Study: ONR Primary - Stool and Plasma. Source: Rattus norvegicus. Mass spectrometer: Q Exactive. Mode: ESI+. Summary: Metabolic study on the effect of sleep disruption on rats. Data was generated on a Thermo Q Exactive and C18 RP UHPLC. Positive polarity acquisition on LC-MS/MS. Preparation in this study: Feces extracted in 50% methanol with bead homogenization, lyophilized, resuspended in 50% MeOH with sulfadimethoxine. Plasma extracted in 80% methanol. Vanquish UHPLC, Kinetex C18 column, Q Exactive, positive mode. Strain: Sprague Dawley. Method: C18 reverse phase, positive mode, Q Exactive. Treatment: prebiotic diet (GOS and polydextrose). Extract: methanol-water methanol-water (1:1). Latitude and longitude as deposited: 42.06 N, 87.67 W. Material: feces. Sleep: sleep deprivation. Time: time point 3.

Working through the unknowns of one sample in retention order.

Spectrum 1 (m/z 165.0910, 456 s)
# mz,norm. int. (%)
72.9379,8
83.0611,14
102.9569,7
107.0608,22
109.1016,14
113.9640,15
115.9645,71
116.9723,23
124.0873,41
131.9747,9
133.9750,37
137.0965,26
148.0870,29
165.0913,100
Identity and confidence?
Best ion formula, uncertain: C10H13O2+.

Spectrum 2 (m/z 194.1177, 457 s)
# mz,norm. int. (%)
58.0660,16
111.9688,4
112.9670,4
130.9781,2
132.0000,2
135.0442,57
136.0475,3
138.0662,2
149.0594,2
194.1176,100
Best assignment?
Composition C11H16NO2+; not identified further. A better scan would help confirm this.
Ranked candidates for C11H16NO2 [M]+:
- (4-carboxyphenyl)methyl-trimethylazanium, C[N+](C)(C)Cc1ccc(C(=O)O)cc1: 0.47
- other: 0.53
Fragment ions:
- 58.0660: C3H8N+ (C8H8O2 lost)
- 135.0442: C8H7O2+ (C3H9N lost)
- 194.1176: C11H16NO2+ (precursor)

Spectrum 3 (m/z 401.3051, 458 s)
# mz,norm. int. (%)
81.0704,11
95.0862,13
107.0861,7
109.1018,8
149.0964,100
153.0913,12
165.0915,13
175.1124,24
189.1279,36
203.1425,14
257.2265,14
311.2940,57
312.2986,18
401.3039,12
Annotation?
C26H41O3+; most likely C26H40O3 as [M+H]+. No structure assigned.
Fragment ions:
- 81.0704: C6H9+
- 95.0862: C7H11+
- 107.0861: C8H11+
- 109.1018: C8H13+
- 149.0964: C10H13O+
- 153.0913: C9H13O2+
- 165.0915: C10H13O2+
- 175.1124: C12H15O+
- 189.1279: C13H17O+
- 203.1425: C14H19O+ (C12H22O2 lost)
- 257.2265: C19H29+ (C7H12O3 lost)
- 401.3039: C26H41O3+ (precursor)

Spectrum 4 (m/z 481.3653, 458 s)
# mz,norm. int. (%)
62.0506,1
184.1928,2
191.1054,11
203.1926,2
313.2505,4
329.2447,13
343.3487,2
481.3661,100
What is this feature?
Best ion formula, uncertain: C30H50NaO3+.
Fragment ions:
- 191.1054: C10H16NaO2+
- 313.2505: C20H34NaO+ (C10H16O2 lost)
- 329.2447: C20H34NaO2+ (C10H16O lost)
- 481.3661: C30H50NaO3+ (precursor)

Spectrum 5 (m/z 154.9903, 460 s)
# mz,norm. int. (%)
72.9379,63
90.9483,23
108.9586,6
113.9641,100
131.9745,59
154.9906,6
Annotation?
Likely inorganic or metal-containing ion.

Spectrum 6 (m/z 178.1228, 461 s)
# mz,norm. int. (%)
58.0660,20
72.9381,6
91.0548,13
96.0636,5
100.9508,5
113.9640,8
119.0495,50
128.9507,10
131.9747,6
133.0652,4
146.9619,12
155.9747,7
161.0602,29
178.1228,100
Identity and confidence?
Composition C11H16NO+; not identified further. A better scan would help confirm this.
Ranked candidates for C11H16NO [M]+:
- (2-formylphenyl)methyl-trimethylazanium, C[N+](C)(C)Cc1ccccc1C=O: 0.25
- trimethyl(phenacyl)azanium, C[N+](C)(C)CC(=O)c1ccccc1: 0.15
- (3-formylphenyl)methyl-trimethylazanium, C[N+](C)(C)Cc1cccc(C=O)c1: 0.09
- (4-formylphenyl)methyl-trimethylazanium, C[N+](C)(C)Cc1ccc(C=O)cc1: 0.06
- other: 0.45
Fragment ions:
- 58.0660: C3H8N+ (C8H8O lost)
- 91.0548: C7H7+ (C4H9NO lost)
- 119.0495: C8H7O+ (C3H9N lost)
- 133.0652: C9H9O+ (C2H7N lost)
- 178.1228: C11H16NO+ (precursor)

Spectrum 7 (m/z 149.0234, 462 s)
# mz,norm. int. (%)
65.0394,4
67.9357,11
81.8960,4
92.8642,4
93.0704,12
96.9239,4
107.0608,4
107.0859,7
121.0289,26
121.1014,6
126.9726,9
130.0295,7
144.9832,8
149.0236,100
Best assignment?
Best ion formula, uncertain: C8H5O3+.

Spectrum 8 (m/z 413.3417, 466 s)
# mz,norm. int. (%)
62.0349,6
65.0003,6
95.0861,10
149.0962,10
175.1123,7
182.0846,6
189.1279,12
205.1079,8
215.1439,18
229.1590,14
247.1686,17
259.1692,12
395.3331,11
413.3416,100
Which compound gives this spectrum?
C28H45O2+; most likely C28H44O2 as [M+H]+. No structure assigned. Class: Steroids and steroid derivatives.
Ranked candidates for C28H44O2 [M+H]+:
- CC(C)CCCC(C)C1CCC2C3C(=C=O)C=C4CC(O)CCC4(C)C3CCC12C: 0.15
- C=C(CCC(C)C1CCC2C3C(=O)C=C4CC(O)CCC4(C)C3CCC12C)C(C)C: 0.12
- CC1=C(C=CC2=CCCC3(C)C2CCC3C(C)C=CC(C)C(C)C)CC(O)CC1O: 0.06
- CC(C)CCCCC1CCC2C3C4OC5(C3CCC12C)C(C)C51CCCCC1C4=O: 0.05
- other: 0.62
Fragment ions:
- 95.0861: C7H11+
- 149.0962: C10H13O+
- 175.1123: C12H15O+
- 189.1279: C13H17O+
- 215.1439: C15H19O+ (C13H26O lost)
- 229.1590: C16H21O+ (C12H24O lost)
- 259.1692: C17H23O2+ (C11H22 lost)
- 413.3416: C28H45O2+ (precursor)

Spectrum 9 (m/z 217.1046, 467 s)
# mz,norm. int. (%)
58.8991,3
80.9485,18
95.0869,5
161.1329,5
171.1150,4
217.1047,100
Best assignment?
Likely inorganic or metal-containing ion. A better scan would help confirm this.

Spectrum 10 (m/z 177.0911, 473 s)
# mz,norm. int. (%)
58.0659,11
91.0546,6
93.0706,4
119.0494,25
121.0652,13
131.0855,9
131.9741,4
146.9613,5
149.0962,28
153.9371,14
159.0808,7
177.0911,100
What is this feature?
C11H13O2+; most likely C11H12O2 as [M+H]+. No structure assigned.
Fragment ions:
- 91.0546: C7H7+ (C4H6O2 lost)
- 93.0706: C7H9+ (C4H4O2 lost)
- 119.0494: C8H7O+ (C3H6O lost)
- 121.0652: C8H9O+ (C3H4O lost)
- 131.0855: C10H11+ (CH2O2 lost)
- 149.0962: C10H13O+ (CO lost)
- 159.0808: C11H11O+ (H2O lost)
- 177.0911: C11H13O2+ (precursor)

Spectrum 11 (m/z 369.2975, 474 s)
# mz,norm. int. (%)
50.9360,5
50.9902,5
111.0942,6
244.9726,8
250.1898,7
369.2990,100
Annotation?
Composition C20H42NaO4+; not identified further. Another ion of the same compound would help confirm this.

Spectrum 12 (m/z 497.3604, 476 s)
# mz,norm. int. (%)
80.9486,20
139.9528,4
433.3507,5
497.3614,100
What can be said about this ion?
Composition C30H50NaO4+; not identified further. Another ion of the same compound would help confirm this.

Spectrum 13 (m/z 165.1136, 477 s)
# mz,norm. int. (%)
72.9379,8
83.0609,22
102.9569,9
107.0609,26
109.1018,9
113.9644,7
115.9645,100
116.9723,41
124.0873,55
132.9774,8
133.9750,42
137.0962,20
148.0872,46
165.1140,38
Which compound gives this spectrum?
Best ion formula, uncertain: C8H13N4+.

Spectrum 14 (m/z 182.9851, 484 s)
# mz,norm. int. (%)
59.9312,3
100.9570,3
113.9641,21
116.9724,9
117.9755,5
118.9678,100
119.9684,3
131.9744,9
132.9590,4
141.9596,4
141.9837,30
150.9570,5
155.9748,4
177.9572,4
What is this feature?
Likely inorganic or metal-containing ion.

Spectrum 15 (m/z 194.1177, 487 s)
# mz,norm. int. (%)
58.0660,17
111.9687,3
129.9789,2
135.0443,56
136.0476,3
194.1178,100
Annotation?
[M]+ of C11H16NO2; best candidate, uncertain: (4-carboxyphenyl)methyl-trimethylazanium, C[N+](C)(C)Cc1ccc(C(=O)O)cc1.
Ranked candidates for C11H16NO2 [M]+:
- (4-carboxyphenyl)methyl-trimethylazanium, C[N+](C)(C)Cc1ccc(C(=O)O)cc1: 0.58
- (3-carboxyphenyl)methyl-trimethylazanium, C[N+](C)(C)Cc1cccc(C(=O)O)c1: 0.06
- other: 0.36
Fragment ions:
- 58.0660: C3H8N+ (C8H8O2 lost)
- 135.0443: C8H7O2+ (C3H9N lost)
- 194.1178: C11H16NO2+ (precursor)

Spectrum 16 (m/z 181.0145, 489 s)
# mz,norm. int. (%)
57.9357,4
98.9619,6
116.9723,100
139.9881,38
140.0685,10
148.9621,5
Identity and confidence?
Likely inorganic or metal-containing ion.

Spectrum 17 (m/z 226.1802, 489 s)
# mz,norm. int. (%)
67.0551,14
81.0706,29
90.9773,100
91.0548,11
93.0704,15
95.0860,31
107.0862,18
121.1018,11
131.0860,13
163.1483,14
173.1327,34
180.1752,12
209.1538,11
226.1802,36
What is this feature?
Composition C13H24NO2+; not identified further.
Fragment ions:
- 67.0551: C5H7+ (C8H17NO2 lost)
- 81.0706: C6H9+ (C7H15NO2 lost)
- 91.0548: C7H7+ (C6H17NO2 lost)
- 93.0704: C7H9+ (C6H15NO2 lost)
- 95.0860: C7H11+ (C6H13NO2 lost)
- 107.0862: C8H11+ (C5H13NO2 lost)
- 121.1018: C9H13+ (C4H11NO2 lost)
- 131.0860: C10H11+ (C3H13NO2 lost)
- 163.1483: C12H19+ (CH5NO2 lost)
- 173.1327: C13H17+ (2 H2O + NH3 lost)
- 180.1752: C12H22N+ (CH2O2 lost)
- 209.1538: C13H21O2+ (NH3 lost)
- 226.1802: C13H24NO2+ (precursor)

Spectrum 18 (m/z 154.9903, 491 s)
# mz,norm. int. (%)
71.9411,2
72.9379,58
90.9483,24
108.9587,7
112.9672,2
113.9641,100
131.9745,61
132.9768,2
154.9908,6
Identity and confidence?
Likely inorganic or metal-containing ion.

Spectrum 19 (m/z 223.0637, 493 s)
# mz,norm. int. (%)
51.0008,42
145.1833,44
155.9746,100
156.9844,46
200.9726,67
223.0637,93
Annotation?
Likely inorganic or metal-containing ion. A better scan would help confirm this.

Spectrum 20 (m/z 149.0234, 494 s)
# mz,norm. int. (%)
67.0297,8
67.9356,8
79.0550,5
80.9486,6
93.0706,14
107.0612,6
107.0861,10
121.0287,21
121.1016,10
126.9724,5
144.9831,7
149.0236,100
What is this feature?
Best ion formula, uncertain: C8H5O3+.

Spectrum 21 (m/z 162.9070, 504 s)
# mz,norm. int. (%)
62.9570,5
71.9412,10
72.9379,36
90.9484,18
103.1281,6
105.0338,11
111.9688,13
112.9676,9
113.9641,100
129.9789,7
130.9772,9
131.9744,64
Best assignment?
Likely inorganic or metal-containing ion.

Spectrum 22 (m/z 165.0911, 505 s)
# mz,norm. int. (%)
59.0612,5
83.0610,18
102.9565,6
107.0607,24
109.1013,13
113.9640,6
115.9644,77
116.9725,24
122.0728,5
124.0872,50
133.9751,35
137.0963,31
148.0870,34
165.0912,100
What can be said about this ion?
Best ion formula, uncertain: C10H13O2+.

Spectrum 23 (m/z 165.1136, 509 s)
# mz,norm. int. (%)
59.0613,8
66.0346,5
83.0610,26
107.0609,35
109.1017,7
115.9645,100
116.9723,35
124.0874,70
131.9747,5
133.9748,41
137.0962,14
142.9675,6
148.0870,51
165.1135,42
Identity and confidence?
Best ion formula, uncertain: C8H13N4+.

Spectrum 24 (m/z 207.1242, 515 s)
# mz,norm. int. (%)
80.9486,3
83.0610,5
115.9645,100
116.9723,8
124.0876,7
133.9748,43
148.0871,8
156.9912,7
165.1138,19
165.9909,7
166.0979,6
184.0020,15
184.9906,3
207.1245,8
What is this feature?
Composition C10H15N4O+; not identified further. A better scan would help confirm this. Much of the strong signal is not assigned to this ion.

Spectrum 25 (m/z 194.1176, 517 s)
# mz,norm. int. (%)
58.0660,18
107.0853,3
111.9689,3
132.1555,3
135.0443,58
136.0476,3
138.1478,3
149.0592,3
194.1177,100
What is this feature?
[M]+ of C11H16NO2; best candidate, uncertain: (4-carboxyphenyl)methyl-trimethylazanium, C[N+](C)(C)Cc1ccc(C(=O)O)cc1.
Ranked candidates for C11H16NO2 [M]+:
- (4-carboxyphenyl)methyl-trimethylazanium, C[N+](C)(C)Cc1ccc(C(=O)O)cc1: 0.57
- (3-carboxyphenyl)methyl-trimethylazanium, C[N+](C)(C)Cc1cccc(C(=O)O)c1: 0.06
- other: 0.37
Fragment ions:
- 58.0660: C3H8N+ (C8H8O2 lost)
- 107.0853: C8H11+ (C3H5NO2 lost)
- 135.0443: C8H7O2+ (C3H9N lost)
- 149.0592: C9H9O2+ (C2H7N lost)
- 194.1177: C11H16NO2+ (precursor)

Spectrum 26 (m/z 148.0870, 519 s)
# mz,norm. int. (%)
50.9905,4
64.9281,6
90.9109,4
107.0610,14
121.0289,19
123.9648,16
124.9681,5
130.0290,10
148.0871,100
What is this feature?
Best ion formula, uncertain: C8H10N3+. May be an in-source fragment.

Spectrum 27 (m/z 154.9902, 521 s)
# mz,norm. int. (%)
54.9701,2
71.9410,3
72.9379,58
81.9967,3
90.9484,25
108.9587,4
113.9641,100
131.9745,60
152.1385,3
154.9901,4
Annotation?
Likely inorganic or metal-containing ion.

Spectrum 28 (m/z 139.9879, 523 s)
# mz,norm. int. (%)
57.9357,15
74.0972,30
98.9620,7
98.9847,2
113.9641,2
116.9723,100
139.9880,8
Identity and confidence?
Likely inorganic or metal-containing ion. A better scan would help confirm this.

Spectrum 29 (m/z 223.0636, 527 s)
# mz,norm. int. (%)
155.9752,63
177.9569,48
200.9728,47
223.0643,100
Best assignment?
Likely metal adduct ion.
